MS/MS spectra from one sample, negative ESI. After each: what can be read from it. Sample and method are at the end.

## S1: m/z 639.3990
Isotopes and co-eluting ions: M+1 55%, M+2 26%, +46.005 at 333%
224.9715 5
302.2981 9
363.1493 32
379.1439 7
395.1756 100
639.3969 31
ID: Candidate ion formulas, none certain: C32H63O8S2- 0.26. Elutes at 15.6 min. Energy setting: 40.

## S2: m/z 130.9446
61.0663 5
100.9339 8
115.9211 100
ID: Reads as inorganic or metal-containing ion. A better scan would help confirm this. Elutes at 15.7 min. Energy setting: 40.

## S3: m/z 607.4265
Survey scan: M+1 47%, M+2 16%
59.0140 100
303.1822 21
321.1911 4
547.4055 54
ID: Precursor loses C2H4O2 to 547.4055. Candidate ion formulas, none certain: C32H63O8S- 0.16. Elutes at 15.8 min. Energy setting: 40.

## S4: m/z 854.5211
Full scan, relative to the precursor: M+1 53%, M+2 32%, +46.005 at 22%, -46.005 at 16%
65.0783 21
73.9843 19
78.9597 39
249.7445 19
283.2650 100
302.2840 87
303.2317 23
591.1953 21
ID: Tentative composition C45H77NO12P-. Elutes at 15.8 min. Energy setting: 40.
Annotated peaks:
- 78.9597: O3P-
- 283.2650: C18H35O2-

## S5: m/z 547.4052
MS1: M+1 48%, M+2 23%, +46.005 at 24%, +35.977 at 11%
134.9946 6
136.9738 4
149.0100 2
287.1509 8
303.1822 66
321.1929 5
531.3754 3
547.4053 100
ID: Candidate ion formulas, none certain: C30H59O6S- 0.43. Elutes at 15.6 min. Energy setting: 40.

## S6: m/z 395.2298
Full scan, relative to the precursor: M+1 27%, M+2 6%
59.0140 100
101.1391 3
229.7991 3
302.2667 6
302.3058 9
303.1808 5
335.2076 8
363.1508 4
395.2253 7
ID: Candidate ion formulas, none certain: C18H35O9- 0.82. If C18H35O9-: assigned ions: 335.2076 C16H31O7-, 59.0140 C2H3O2-. Elutes at 15.8 min. Energy setting: 40.

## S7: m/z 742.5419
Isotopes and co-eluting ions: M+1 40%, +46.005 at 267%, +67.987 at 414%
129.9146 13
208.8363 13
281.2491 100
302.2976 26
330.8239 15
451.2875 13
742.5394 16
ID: C41H77NO8P-; most likely C41H78NO8P as [M-H]-. No structure assigned. Class: Glycerophospholipids. Elutes at 15.8 min. Energy setting: 40.
Annotated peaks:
- 281.2491: C18H33O2-
- 451.2875: C25H42NO4P-•
- 742.5394: C41H77NO8P- (precursor)

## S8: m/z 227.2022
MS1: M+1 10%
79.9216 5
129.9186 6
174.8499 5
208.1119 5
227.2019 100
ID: Tentative composition C14H27O2-. Elutes at 15.8 min. Energy setting: 40.

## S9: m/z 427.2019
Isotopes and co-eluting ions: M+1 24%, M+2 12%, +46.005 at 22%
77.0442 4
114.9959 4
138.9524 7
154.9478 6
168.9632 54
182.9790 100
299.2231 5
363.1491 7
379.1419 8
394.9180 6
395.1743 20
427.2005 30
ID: Candidate ion formulas, none certain: C18H35O9S- 0.16. Elutes at 15.6 min. Energy setting: 40.

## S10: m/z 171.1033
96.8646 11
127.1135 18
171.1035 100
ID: Composition C9H15O3-; not identified further. A better scan would help confirm this. The spectrum may be mixed. Elutes at 15.7 min. Energy setting: 40.
Annotated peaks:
- 127.1135: C8H15O- loss of CO2
- 171.1035: C9H15O3- (precursor)

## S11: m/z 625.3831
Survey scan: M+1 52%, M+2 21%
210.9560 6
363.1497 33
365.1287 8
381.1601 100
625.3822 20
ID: Candidate ion formulas, none certain: C31H61O8S2- 0.14. Elutes at 15.7 min. Energy setting: 40.

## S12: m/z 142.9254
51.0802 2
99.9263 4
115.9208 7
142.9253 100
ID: Tentative composition C3BrN2-. A better scan would help confirm this. Elutes at 15.7 min. Energy setting: 40.

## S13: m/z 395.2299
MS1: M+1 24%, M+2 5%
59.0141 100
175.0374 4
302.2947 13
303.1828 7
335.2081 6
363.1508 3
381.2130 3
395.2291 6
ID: Tentative composition C18H35O9-. Another ion of the same compound would help confirm this. Elutes at 15.6 min. Energy setting: 40.
Annotated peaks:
- 59.0141: C2H3O2-
- 303.1828: C15H27O6- loss of C3H8O3
- 335.2081: C16H31O7- loss of C2H4O2
- 395.2291: C18H35O9- (precursor)

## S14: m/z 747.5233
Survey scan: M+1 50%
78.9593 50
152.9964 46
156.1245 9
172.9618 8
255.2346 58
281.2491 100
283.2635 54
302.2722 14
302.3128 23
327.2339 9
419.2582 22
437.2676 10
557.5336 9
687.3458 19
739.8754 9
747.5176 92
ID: Tentative composition C40H76O10P-. Elutes at 15.6 min. Energy setting: 40.
Annotated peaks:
- 78.9593: O3P-
- 152.9964: C3H6O5P-
- 255.2346: C16H31O2-
- 281.2491: C18H33O2-
- 327.2339: C22H31O2-
- 419.2582: C21H40O6P-
- 437.2676: C21H42O7P-
- 747.5176: C40H76O10P- (precursor)

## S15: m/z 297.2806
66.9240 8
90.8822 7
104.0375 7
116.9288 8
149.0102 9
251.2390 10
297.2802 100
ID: Tentative composition C19H37O2-. The spectrum may be mixed. Elutes at 15.6 min. Energy setting: 40.

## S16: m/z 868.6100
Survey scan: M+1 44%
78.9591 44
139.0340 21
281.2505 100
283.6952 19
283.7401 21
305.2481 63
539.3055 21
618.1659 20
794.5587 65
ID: Composition C48H87NO10P-; not identified further. Elutes at 15.8 min. Energy setting: 40.

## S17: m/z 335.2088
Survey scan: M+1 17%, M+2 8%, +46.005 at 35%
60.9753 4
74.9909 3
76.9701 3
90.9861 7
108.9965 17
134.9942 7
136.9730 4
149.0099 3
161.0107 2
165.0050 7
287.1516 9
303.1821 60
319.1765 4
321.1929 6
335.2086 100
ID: Precursor loses CH4O to 303.1821. Candidate ion formulas, none certain: C16H31O7- 0.86. The first would be C16H32O7 as [M-H]-. If C16H31O7-: assigned ions: 321.1929 C15H29O7-, 319.1765 C15H27O7-, 303.1821 C15H27O6-, 287.1516 C14H23O6-, 165.0050 C4H5O7-, 149.0099 C4H5O6-, 136.9730 C2HO7-, 134.9942 C3H3O6-. Elutes at 15.7 min. Energy setting: 40.

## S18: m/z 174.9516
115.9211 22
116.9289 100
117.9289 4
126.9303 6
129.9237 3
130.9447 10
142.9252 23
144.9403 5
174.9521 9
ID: Reads as inorganic or metal-containing ion. The spectrum may be mixed. Elutes at 15.8 min. Energy setting: 40.

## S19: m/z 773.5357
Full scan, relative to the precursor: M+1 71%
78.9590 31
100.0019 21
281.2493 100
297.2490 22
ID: C42H78O10P-; most likely C42H79O10P as [M-H]-. No structure assigned. Elutes at 15.7 min. Energy setting: 40.
Annotated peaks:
- 78.9590: O3P-
- 281.2493: C18H33O2-

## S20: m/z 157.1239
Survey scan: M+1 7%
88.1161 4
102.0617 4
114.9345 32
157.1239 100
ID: Composition C9H17O2-; not identified further. Elutes at 15.7 min. Energy setting: 40.

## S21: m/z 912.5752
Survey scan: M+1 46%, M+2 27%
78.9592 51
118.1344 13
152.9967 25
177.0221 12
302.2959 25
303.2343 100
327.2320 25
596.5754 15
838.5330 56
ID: Probably PC 42:10, C50H80NO8P, as [M+CH3COO]-. Elutes at 15.7 min. Energy setting: 40.
Annotated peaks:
- 78.9592: O3P-
- 152.9967: C3H6O5P-
- 303.2343: C20H31O2-
- 327.2320: C15H36O5P-

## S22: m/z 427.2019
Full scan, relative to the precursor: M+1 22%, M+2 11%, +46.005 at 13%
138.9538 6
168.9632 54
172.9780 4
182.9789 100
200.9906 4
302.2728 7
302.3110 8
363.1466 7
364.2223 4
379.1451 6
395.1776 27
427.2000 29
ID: Candidate ion formulas, none certain: C18H35O9S- 0.20. Elutes at 15.8 min. Energy setting: 40.

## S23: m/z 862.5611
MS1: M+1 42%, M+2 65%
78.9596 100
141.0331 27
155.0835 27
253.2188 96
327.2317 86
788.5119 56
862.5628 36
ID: C48H81NO10P-; most likely C46H78NO8P as [M+CH3COO]-. No structure assigned. Elutes at 15.6 min. Energy setting: 40.
Annotated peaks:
- 78.9596: O3P-
- 141.0331: C3H10O4P-
- 253.2188: C16H29O2-
- 327.2317: C15H36O5P-
- 862.5628: C48H81NO10P- (precursor)

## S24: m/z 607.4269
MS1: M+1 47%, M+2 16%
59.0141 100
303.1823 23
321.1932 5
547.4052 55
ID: Precursor loses C2H4O2 to 547.4052. Candidate ion formulas, none certain: C32H63O8S- 0.89. If C32H63O8S-: fragments: 547.4052 C30H59O6S-, 321.1932 C15H29O7-, 303.1823 C15H27O6-, 59.0141 C2H3O2-. Elutes at 15.6 min. Energy setting: 40.

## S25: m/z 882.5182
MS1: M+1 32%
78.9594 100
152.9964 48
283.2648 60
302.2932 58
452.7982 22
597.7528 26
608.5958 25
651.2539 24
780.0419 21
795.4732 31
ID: Tentative composition C46H77NO13P-. A better scan would help confirm this. Elutes at 15.6 min. Energy setting: 40.
Annotated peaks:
- 78.9594: O3P-
- 152.9964: C3H6O5P-
- 283.2648: C18H35O2-

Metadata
Species: Mus musculus
MS platform: Thermo Q Exactive HF hybrid Orbitrap
Material: anterior cingulate cortex
Genotype: wild type
Strain: FVB129 (wild-type control for FMR1)
Sample: chromatography: Reversed phase; Thermo Hypersil GOLD aQ (100 x 2.1mm,1.9um); treatment: WT; sample source: Anterior Cingulate Cortex
Project: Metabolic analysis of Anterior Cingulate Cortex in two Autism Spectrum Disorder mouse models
